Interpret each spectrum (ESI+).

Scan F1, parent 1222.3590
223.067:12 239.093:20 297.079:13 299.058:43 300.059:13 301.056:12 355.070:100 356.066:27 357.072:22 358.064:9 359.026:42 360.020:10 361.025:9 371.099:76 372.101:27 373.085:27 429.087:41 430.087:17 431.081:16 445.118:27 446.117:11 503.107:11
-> Likely siloxane background ion. Confidence 0.95. Retention time: 9.1 min.

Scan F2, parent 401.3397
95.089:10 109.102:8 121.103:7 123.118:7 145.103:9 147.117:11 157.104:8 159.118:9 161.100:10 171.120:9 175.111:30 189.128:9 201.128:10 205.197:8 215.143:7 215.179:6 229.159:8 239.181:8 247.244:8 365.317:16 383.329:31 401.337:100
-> Losses from the precursor: H2O to 383.329, 2 H2O to 365.317. Tentative formulas, best first: C27H45O2+ 0.80; C22H45N2O4+ 0.13. Under C27H45O2+: peaks explained: 383.329 C27H43O+, 365.317 C27H41+, 247.244 C18H31+, 229.159 C16H21O+, 215.179 C16H23+, 215.143 C15H19O+, 205.197 C15H25+, 201.128 C14H17O+, 189.128 C13H17O+, 175.111 C12H15O+, 159.118 C12H15+, 147.117 C11H15+, 145.103 C11H13+, 123.118 C9H15+, 121.103 C9H13+, 109.102 C8H13+. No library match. Retention time: 8.0 min.

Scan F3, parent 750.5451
105.069:9[C8H9+] 119.085:9[C9H11+] 133.103:12[C10H13+] 135.086:10 159.120:8 161.138:7 184.074:100 185.074:8 185.138:7 203.179:18[C15H23+] 266.288:10 279.270:12[C19H35O+] 292.287:7 327.291:10[C20H39O3+] 361.272:60[C23H37O3+] 362.273:12 364.259:17[C18H39NO4P+] 387.232:11 387.285:42 388.293:10 390.241:10 390.275:18
-> Best ion formula, uncertain: C43H77NO7P+. Likely class: Glycerophospholipids. Confidence 0.80. Retention time: 8.2 min.

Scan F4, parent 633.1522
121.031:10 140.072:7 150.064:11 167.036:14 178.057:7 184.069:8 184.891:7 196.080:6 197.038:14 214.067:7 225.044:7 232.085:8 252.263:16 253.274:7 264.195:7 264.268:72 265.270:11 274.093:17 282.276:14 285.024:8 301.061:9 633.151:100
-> Likely siloxane background ion. This scan alone may not settle the call. Confidence 0.92. Retention time: 8.1 min.

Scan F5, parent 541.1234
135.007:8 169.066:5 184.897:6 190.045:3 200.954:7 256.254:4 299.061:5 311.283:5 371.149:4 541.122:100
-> Likely siloxane background ion. This scan alone may not settle the call. Confidence 0.82. Retention time: 9.3 min.

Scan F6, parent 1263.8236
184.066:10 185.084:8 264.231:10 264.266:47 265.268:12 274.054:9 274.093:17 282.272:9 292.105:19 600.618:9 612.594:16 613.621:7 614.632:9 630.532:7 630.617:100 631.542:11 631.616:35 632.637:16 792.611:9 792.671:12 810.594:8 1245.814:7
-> Best ion formula, uncertain: C65H119N2O21+. Much of the strong signal is not assigned to this ion. Retention time: 8.0 min.

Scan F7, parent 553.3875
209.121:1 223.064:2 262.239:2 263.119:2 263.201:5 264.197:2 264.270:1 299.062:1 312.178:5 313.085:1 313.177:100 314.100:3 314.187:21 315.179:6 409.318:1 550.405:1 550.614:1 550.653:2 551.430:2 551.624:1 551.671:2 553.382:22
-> Best ion formula, uncertain: C30H58NaO5S+. Much of the strong signal is not assigned to this ion. Retention time: 8.8 min.

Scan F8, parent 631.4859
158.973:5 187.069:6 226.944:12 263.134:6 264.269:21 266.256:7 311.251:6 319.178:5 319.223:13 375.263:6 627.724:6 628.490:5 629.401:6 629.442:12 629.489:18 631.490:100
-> Best ion formula, uncertain: C37H68NaO6+. This scan alone may not settle the call. Retention time: 9.0 min.

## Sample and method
Source given for the study: animalia
MS platform: maXis
Preparation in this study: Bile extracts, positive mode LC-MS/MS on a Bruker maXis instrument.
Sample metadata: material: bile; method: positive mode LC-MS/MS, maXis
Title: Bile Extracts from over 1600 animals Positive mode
Tags: Bile Acids, Animals, Bile Salts
MassIVE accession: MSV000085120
